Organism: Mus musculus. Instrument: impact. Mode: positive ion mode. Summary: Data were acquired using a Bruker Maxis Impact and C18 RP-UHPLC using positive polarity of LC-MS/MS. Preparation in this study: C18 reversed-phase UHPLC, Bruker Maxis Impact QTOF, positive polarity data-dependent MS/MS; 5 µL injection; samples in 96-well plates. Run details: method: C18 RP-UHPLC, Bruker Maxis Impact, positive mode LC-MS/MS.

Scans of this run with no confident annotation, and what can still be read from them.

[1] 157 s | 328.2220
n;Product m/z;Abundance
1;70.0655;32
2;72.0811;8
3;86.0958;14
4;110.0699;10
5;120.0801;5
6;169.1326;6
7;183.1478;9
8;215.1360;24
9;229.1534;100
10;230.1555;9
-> [M+H]+ of C16H29N3O4; a weak lead is CCC(C)C(NC(=O)C1CCCN1C(=O)C(N)C(C)C)C(=O)O or something close to it.
Structure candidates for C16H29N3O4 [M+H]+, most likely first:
- CCC(C)C(NC(=O)C1CCCN1C(=O)C(N)C(C)C)C(=O)O: 32%
- Diprotin B, CC(C)CC(NC(=O)C1CCCN1C(=O)C(N)C(C)C)C(=O)O: 21%
- Ile-Pro-Val, CCC(C)C(N)C(=O)N1CCCC1C(=O)NC(C(=O)O)C(C)C: 4%
- none of these: 43%
Fragment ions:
- 229.1534 = C11H21N2O3+ loss of C5H9NO
- 215.1360 = C10H19N2O3+
- 183.1478 = C10H19N2O+
- 169.1326 = C9H17N2O+
- 110.0699 = C5H8N3+
- 86.0958 = C5H12N+
- 72.0811 = C4H10N+
- 70.0655 = C4H8N+

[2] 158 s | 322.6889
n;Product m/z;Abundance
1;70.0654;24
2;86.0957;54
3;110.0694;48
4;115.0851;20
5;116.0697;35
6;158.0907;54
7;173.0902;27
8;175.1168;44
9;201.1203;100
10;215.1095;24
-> Small ions: 116.0697 C5H10NO2+, 115.0851 C5H11N2O+, 86.0957 C5H12N+, 70.0654 C4H8N+. Often a marker: 86.0957 (leucine or isoleucine immonium), 70.0654 (proline immonium); isomers are possible.

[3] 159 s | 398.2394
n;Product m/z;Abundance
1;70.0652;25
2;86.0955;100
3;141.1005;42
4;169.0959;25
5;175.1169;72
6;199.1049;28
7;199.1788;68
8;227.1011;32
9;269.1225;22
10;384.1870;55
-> Small ions: 86.0955 C5H12N+, 70.0652 C4H8N+. Often a marker: 86.0955 (leucine or isoleucine immonium), 70.0652 (proline immonium); isomers are possible.

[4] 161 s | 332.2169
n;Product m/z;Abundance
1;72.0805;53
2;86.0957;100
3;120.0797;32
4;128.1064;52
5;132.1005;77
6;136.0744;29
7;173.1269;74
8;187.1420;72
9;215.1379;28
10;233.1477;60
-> C15H30N3O5+; most likely C15H29N3O5 as [M+H]+. No structure assigned.
Structure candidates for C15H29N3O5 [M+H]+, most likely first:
- Thr-Val-Leu, CC(C)CC(NC(=O)C(NC(=O)C(N)C(C)O)C(C)C)C(=O)O: 10%
- Val-Thr-Ile, CCC(C)C(NC(=O)C(NC(=O)C(N)C(C)C)C(C)O)C(=O)O: 7%
- Thr-Val-Ile, CCC(C)C(NC(=O)C(NC(=O)C(N)C(C)O)C(C)C)C(=O)O: 4%
- none of these: 79%
Fragment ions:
- 233.1477 = C10H21N2O4+ loss of C5H9NO
- 215.1379 = C10H19N2O3+
- 187.1420 = C9H19N2O2+
- 173.1269 = C8H17N2O2+
- 136.0744 = C8H10NO+
- 132.1005 = C6H14NO2+
- 128.1064 = C7H14NO+
- 86.0957 = C5H12N+
- 72.0805 = C4H10N+

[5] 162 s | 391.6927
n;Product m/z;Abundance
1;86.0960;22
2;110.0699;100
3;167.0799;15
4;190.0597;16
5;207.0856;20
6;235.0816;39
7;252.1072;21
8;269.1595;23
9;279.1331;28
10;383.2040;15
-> Small ions: 86.0960 C5H12N+. Often a marker: 86.0960 (leucine or isoleucine immonium); isomers are possible.

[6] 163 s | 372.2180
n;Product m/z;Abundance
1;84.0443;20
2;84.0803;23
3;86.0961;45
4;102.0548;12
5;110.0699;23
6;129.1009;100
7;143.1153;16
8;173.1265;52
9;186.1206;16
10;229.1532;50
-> Small ions: 102.0548 C4H8NO2+, 86.0961 C5H12N+, 84.0803 C5H10N+, 84.0443 C4H6NO+. Often a marker: 86.0961 (leucine or isoleucine immonium), 84.0803 (lysine or pipecolate immonium), 84.0443 (glutamate or glutamine fragment); isomers are possible.

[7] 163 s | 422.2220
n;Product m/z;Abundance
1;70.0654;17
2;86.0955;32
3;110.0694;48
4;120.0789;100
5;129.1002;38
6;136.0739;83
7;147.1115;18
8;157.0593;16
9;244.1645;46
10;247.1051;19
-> Small ions: 86.0955 C5H12N+, 70.0654 C4H8N+. Often a marker: 86.0955 (leucine or isoleucine immonium), 70.0654 (proline immonium); isomers are possible.

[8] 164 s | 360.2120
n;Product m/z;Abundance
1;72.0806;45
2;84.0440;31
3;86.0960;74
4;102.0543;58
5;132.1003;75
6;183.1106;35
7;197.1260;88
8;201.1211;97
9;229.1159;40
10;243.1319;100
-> [M+H]+ of C16H29N3O6; a weak lead is Glu-Leu-Val, CC(C)CC(NC(=O)C(N)CCC(=O)O)C(=O)NC(C(=O)O)C(C)C or something close to it.
Structure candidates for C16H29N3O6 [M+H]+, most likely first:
- Val-Glu-Leu, CC(C)CC(NC(=O)C(CCC(=O)O)NC(=O)C(N)C(C)C)C(=O)O: 11%
- Glu-Leu-Val, CC(C)CC(NC(=O)C(N)CCC(=O)O)C(=O)NC(C(=O)O)C(C)C: 6%
- Val-Glu-Ile, CCC(C)C(NC(=O)C(CCC(=O)O)NC(=O)C(N)C(C)C)C(=O)O: 6%
- Glu-Val-Leu, CC(C)CC(NC(=O)C(NC(=O)C(N)CCC(=O)O)C(C)C)C(=O)O: 4%
- Glu-Ile-Val, CCC(C)C(NC(=O)C(N)CCC(=O)O)C(=O)NC(C(=O)O)C(C)C: 3%
- none of these: 70%
Fragment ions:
- 243.1319 = C11H19N2O4+
- 229.1159 = C10H17N2O4+
- 201.1211 = C9H17N2O3+
- 197.1260 = C10H17N2O2+
- 183.1106 = C9H15N2O2+
- 132.1003 = C6H14NO2+
- 102.0543 = C4H8NO2+
- 86.0960 = C5H12N+
- 84.0440 = C4H6NO+
- 72.0806 = C4H10N+

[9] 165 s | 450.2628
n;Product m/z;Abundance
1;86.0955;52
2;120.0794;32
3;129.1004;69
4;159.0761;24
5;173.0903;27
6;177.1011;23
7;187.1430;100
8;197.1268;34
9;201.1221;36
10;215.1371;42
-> Small ions: 86.0955 C5H12N+. Often a marker: 86.0955 (leucine or isoleucine immonium); isomers are possible.

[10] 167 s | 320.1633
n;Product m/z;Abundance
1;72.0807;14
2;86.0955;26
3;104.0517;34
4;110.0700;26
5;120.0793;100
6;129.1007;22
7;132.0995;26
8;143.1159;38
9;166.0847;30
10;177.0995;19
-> C13H26N3O4S+; most likely C13H25N3O4S as [M+H]+. No structure assigned. This scan alone may not settle the call.
Fragment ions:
- 177.0995 = C10H13N2O+
- 166.0847 = C9H12NO2+
- 143.1159 = C7H15N2O+
- 132.0995 = C6H14NO2+
- 129.1007 = C6H13N2O+
- 110.0700 = C5H8N3+
- 104.0517 = C4H10NS+
- 86.0955 = C5H12N+
- 72.0807 = C4H10N+

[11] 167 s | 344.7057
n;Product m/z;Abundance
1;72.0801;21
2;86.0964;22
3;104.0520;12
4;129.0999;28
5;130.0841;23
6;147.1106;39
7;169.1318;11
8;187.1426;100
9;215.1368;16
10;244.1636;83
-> Small ions: 86.0964 C5H12N+, 72.0801 C4H10N+. Often a marker: 86.0964 (leucine or isoleucine immonium); isomers are possible.

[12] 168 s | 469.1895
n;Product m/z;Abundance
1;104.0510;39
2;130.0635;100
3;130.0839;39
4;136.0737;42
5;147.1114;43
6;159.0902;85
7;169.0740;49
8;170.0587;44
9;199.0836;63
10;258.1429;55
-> Small ions: 130.0635 C9H8N+. Often a marker: 130.0635 (indole methylene); isomers are possible. Tentative formulas, best first: C24H29N4O4S+ (score 0.46, explains 100%); C20H29N4O9+ (score 0.12, explains 95%).

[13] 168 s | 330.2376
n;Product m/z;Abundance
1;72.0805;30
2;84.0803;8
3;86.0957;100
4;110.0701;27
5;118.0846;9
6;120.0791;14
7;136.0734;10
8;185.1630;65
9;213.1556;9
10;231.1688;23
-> C16H32N3O4+; most likely C16H31N3O4 as [M+H]+. No structure assigned.
Structure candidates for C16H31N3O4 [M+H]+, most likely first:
- Leu-Val-Val, CC(C)CC(N)C(=O)NC(C(=O)NC(C(=O)O)C(C)C)C(C)C: 11%
- Ile-Val-Val, CCC(C)C(N)C(=O)NC(C(=O)NC(C(=O)O)C(C)C)C(C)C: 5%
- Val-Ile-Val, CCC(C)C(NC(=O)C(N)C(C)C)C(=O)NC(C(=O)O)C(C)C: 5%
- Val-Leu-Val, CC(C)CC(NC(=O)C(N)C(C)C)C(=O)NC(C(=O)O)C(C)C: 3%
- none of these: 76%
Fragment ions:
- 231.1688 = C11H23N2O3+ loss of C5H9NO
- 185.1630 = C10H21N2O+
- 136.0734 = C8H10NO+
- 118.0846 = C5H12NO2+
- 110.0701 = C5H8N3+
- 86.0957 = C5H12N+
- 84.0803 = C5H10N+
- 72.0805 = C4H10N+

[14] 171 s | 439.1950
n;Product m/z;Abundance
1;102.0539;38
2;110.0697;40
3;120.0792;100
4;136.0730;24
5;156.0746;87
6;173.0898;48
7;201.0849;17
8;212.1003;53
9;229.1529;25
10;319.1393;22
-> Small ions: 102.0539 C4H8NO2+.

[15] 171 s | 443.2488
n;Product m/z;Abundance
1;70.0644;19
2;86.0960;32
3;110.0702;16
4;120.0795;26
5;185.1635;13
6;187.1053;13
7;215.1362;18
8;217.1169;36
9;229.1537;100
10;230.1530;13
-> C20H35N4O7+; most likely C20H34N4O7 as [M+H]+. No structure assigned.
Structure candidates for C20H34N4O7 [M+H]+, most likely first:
- CCC(C)C(NC(=O)C1CCCN1C(=O)C(CC(=O)O)NC(=O)C(N)C(C)C)C(=O)O (in silico): 7%
- CC(C)CC(NC(=O)C1CCCN1C(=O)C(CC(=O)O)NC(=O)C(N)C(C)C)C(=O)O (in silico): 6%
- none of these: 87%
Fragment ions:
- 230.1530 = C15H20NO+
- 229.1537 = C11H21N2O3+
- 217.1169 = C9H17N2O4+
- 215.1362 = C10H19N2O3+
- 187.1053 = C8H15N2O3+
- 185.1635 = C10H21N2O+
- 110.0702 = C5H8N3+
- 86.0960 = C5H12N+
- 70.0644 = C4H8N+

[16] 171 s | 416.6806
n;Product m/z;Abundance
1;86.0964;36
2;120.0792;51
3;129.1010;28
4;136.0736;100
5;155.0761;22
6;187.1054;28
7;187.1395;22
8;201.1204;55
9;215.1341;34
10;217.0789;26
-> Small ions: 86.0964 C5H12N+. Often a marker: 86.0964 (leucine or isoleucine immonium); isomers are possible.

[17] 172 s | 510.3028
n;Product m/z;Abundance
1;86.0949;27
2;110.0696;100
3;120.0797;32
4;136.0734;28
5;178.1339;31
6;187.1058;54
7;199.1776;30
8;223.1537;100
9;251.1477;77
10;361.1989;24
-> C23H40N7O6+; most likely C23H39N7O6 as [M+H]+. No structure assigned.
Fragment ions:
- 223.1537 = C11H19N4O+
- 199.1776 = C11H23N2O+
- 187.1058 = C8H15N2O3+
- 178.1339 = C12H18O+•
- 136.0734 = C8H10NO+
- 110.0696 = C5H8N3+
- 86.0949 = C5H12N+

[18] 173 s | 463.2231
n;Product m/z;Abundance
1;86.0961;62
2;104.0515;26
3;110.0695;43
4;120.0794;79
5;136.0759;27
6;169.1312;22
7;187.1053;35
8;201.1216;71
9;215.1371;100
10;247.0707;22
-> Small ions: 86.0961 C5H12N+. Often a marker: 86.0961 (leucine or isoleucine immonium); isomers are possible.

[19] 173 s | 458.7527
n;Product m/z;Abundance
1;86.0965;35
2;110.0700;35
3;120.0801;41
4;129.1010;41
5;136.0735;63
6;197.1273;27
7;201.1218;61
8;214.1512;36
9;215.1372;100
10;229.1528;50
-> Small ions: 86.0965 C5H12N+. Often a marker: 86.0965 (leucine or isoleucine immonium); isomers are possible.

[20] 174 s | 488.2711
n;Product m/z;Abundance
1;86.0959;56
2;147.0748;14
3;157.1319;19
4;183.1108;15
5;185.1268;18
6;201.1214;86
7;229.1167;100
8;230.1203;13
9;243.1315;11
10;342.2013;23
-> Best ion formula, uncertain: C21H38N5O8+.
Fragment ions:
- 243.1315 = C11H19N2O4+
- 229.1167 = C10H17N2O4+
- 201.1214 = C9H17N2O3+
- 185.1268 = C9H17N2O2+
- 183.1108 = C9H15N2O2+
- 157.1319 = C8H17N2O+
- 147.0748 = C5H11N2O3+
- 86.0959 = C5H12N+

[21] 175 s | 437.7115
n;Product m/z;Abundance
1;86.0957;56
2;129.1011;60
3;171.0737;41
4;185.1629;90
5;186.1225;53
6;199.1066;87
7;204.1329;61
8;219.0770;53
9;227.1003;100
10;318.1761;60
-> Small ions: 86.0957 C5H12N+. Often a marker: 86.0957 (leucine or isoleucine immonium); isomers are possible.

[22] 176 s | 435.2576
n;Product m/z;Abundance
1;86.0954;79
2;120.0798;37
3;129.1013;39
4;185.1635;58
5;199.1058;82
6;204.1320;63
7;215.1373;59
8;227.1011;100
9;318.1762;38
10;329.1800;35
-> Small ions: 86.0954 C5H12N+. Often a marker: 86.0954 (leucine or isoleucine immonium); isomers are possible.

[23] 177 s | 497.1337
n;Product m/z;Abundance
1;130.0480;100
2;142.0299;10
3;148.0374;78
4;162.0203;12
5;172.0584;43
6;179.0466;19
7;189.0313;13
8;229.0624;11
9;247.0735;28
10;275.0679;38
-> C20H25N4O9S+; most likely C20H24N4O9S as [M+H]+. No structure assigned. Class: Carboxylic acids and derivatives.
Structure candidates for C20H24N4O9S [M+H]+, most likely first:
- CC(=O)NC(CCC(=O)NC(CSC(=O)c1ccccc1NC=O)C(=O)NCC(=O)O)C(=O)O (in silico): 10%
- none of these: 90%
Fragment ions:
- 172.0584 = C7H10NO4+
- 162.0203 = C5H8NO3S+
- 148.0374 = C8H6NO2+
- 142.0299 = C6H8NOS+
- 130.0480 = C5H8NO3+

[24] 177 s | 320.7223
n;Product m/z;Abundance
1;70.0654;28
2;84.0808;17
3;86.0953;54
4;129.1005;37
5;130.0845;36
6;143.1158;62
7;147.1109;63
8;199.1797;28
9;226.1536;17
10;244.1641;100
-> Small ions: 86.0953 C5H12N+, 84.0808 C5H10N+, 70.0654 C4H8N+. Often a marker: 86.0953 (leucine or isoleucine immonium), 84.0808 (lysine or pipecolate immonium), 70.0654 (proline immonium); isomers are possible.

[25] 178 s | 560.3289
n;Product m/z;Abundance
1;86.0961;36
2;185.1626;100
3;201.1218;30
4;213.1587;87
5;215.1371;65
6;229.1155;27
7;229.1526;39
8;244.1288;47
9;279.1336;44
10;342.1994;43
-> C25H46N5O9+; most likely C25H45N5O9 as [M+H]+. No structure assigned.
Fragment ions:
- 342.1994 = C16H28N3O5+
- 229.1526 = C11H21N2O3+
- 229.1155 = C10H17N2O4+
- 215.1371 = C10H19N2O3+
- 213.1587 = C11H21N2O2+
- 201.1218 = C9H17N2O3+
- 185.1626 = C10H21N2O+
- 86.0961 = C5H12N+

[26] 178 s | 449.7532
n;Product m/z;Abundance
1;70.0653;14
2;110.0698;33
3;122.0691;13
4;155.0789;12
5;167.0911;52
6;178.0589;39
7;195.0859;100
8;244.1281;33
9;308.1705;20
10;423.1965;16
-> Small ions: 70.0653 C4H8N+.

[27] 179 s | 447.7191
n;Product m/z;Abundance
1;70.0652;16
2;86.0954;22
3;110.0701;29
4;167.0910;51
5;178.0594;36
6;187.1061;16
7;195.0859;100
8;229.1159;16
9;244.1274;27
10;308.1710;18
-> Small ions: 86.0954 C5H12N+, 70.0652 C4H8N+. Often a marker: 86.0954 (leucine or isoleucine immonium), 70.0652 (proline immonium); isomers are possible.

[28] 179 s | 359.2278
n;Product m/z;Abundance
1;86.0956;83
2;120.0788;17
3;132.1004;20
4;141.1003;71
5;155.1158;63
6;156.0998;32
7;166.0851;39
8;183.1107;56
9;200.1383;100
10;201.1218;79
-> [M+H]+ of C16H30N4O5; a weak lead is Asn-Ile-Leu, CCC(C)C(NC(=O)C(N)CC(N)=O)C(=O)NC(CC(C)C)C(=O)O or something close to it. Class: Polypeptides.
Fragment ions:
- 201.1218 = C9H17N2O3+
- 183.1107 = C9H15N2O2+
- 166.0851 = C9H12NO2+
- 156.0998 = C8H14NO2+
- 155.1158 = C8H15N2O+
- 141.1003 = C7H13N2O+
- 132.1004 = C6H14NO2+
- 86.0956 = C5H12N+

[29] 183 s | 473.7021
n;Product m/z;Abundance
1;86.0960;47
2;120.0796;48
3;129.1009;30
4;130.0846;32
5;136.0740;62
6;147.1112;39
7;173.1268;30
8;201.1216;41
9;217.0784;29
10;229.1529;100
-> Small ions: 86.0960 C5H12N+. Often a marker: 86.0960 (leucine or isoleucine immonium); isomers are possible.

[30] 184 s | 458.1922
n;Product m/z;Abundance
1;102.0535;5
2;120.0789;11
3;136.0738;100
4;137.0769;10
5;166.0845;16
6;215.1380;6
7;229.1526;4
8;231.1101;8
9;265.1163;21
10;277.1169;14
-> [M+H]+ of C23H27N3O7; a weak lead is Tyr-Glu-Phe, NC(Cc1ccc(O)cc1)C(=O)NC(CCC(=O)O)C(=O)NC(Cc1ccccc1)C(=O)O or something close to it.
Structure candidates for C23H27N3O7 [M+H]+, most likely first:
- Tyr-Glu-Phe, NC(Cc1ccc(O)cc1)C(=O)NC(CCC(=O)O)C(=O)NC(Cc1ccccc1)C(=O)O: 63%
- Tyr-Phe-Glu, NC(Cc1ccc(O)cc1)C(=O)NC(Cc1ccccc1)C(=O)NC(CCC(=O)O)C(=O)O: 4%
- none of these: 33%
Fragment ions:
- 277.1169 = C14H17N2O4+
- 265.1163 = C13H17N2O4+
- 231.1101 = C13H15N2O2+
- 229.1526 = C11H21N2O3+
- 215.1380 = C10H19N2O3+
- 166.0845 = C9H12NO2+
- 136.0738 = C8H10NO+
- 102.0535 = C4H8NO2+

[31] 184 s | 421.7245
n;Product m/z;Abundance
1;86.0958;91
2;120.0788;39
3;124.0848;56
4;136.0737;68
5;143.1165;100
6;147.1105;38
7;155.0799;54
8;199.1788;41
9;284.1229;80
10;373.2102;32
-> Small ions: 147.1105 C6H15N2O2+, 86.0958 C5H12N+. Often a marker: 86.0958 (leucine or isoleucine immonium); isomers are possible.

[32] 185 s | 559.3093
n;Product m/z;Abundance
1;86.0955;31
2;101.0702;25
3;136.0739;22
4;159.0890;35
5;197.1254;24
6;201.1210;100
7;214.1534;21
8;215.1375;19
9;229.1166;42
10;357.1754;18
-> C24H43N6O9+; most likely C24H42N6O9 as [M+H]+. No structure assigned. This scan alone may not settle the call.
Structure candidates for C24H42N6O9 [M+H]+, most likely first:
- CC(C)CC(NC(=O)C(N)CC(N)=O)C(=O)NC(CC(=O)O)C(=O)NC(C(=O)NC(C(=O)O)C(C)C)C(C)C (in silico): 15%
- none of these: 85%
Fragment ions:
- 357.1754 = C15H25N4O6+
- 215.1375 = C10H19N2O3+
- 214.1534 = C10H20N3O2+
- 201.1210 = C9H17N2O3+
- 197.1254 = C10H17N2O2+
- 159.0890 = C10H11N2+
- 136.0739 = C8H10NO+
- 101.0702 = C4H9N2O+
- 86.0955 = C5H12N+

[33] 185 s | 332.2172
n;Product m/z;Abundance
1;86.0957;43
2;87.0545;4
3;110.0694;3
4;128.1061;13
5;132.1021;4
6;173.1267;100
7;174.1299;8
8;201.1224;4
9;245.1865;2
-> [M+H]+ of C15H29N3O5; a weak lead is Ser-Ile-Leu, CCC(C)C(NC(=O)C(N)CO)C(=O)NC(CC(C)C)C(=O)O or something close to it. Class: Carboxylic acids and derivatives.
Structure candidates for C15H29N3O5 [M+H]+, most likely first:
- Ser-Ile-Ile, CCC(C)C(NC(=O)C(NC(=O)C(N)CO)C(C)CC)C(=O)O: 16%
- Ser-Ile-Leu, CCC(C)C(NC(=O)C(N)CO)C(=O)NC(CC(C)C)C(=O)O: 10%
- Ser-Leu-Leu, CC(C)CC(NC(=O)C(CC(C)C)NC(=O)C(N)CO)C(=O)O: 4%
- Ser-Leu-Ile, CCC(C)C(NC(=O)C(CC(C)C)NC(=O)C(N)CO)C(=O)O: 4%
- none of these: 66%
Fragment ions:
- 173.1267 = C8H17N2O2+
- 128.1061 = C7H14NO+
- 86.0957 = C5H12N+

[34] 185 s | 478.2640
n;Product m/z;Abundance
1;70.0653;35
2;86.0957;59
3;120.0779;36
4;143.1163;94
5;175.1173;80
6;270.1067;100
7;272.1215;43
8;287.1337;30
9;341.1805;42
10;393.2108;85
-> C21H37N5NaO6+; most likely C21H37N5O6 as [M+Na]+. No structure assigned. Another ion of the same compound would help confirm this.
Fragment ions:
- 393.2108 = C19H29N4O5+ loss of C2H8NNaO
- 143.1163 = C7H15N2O+
- 86.0957 = C5H12N+
- 70.0653 = C4H8N+
